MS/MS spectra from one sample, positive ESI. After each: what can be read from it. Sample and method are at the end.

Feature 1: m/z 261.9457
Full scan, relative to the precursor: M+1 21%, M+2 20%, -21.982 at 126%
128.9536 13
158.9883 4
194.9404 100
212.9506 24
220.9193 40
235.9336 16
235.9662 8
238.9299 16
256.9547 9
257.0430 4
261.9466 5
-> Likely inorganic or metal-containing ion. (p = 0.80). Retention time: 1329 s. Collision energy 35.

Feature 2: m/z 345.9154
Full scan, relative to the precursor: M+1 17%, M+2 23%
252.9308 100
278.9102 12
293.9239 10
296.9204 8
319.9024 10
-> Likely inorganic or metal-containing ion. (p = 0.80). Retention time: 1329 s. Collision energy 35.

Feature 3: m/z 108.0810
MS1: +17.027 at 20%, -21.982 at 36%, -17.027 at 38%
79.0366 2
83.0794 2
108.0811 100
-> Best ion formula, uncertain: C7H10N+. Possibly formed in the source. Retention time: 1331 s. Collision energy 35.

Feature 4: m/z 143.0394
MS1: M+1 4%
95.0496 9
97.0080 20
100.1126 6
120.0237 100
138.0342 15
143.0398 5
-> Low-mass fragments fit 95.0496 C6H7O+. Retention time: 1331 s. Collision energy 35.

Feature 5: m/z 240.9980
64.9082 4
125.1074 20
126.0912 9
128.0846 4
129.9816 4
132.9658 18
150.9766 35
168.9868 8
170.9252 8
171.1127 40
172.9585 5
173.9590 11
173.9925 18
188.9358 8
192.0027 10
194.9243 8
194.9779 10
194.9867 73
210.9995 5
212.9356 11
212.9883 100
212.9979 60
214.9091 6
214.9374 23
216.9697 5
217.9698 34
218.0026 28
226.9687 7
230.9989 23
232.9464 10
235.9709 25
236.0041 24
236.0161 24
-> Unassigned. The spectrum may be mixed. Retention time: 1332 s. Collision energy 35.

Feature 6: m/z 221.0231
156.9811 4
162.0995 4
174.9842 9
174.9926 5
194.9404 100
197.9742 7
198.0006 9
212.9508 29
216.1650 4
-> Likely inorganic or metal-containing ion. (p = 0.80) The spectrum may be mixed. Retention time: 1335 s. Collision energy 35.

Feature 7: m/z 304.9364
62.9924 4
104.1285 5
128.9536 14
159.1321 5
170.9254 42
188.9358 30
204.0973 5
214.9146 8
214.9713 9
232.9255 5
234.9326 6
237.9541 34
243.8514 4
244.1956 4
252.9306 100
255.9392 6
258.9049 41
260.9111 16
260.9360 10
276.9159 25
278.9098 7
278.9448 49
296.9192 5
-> Likely inorganic or metal-containing ion. (p = 0.80). Retention time: 1335 s. Collision energy 35.

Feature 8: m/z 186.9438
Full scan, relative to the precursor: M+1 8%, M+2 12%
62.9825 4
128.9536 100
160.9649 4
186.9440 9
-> Likely inorganic or metal-containing ion. (p = 0.80). Retention time: 1336 s. Collision energy 35.

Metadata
MS platform: Q Exactive
Time: 6 hours
Dose: 90 nM
Latitude and longitude as deposited: 48.15 N, 123.01 W
Setting: Puget Sound seawater, 8 m depth, summer
Material: marine particulate matter on filter
Treatment: 13C7,15N-labelled homarine
Method: HILIC positive mode DDA
Dataset: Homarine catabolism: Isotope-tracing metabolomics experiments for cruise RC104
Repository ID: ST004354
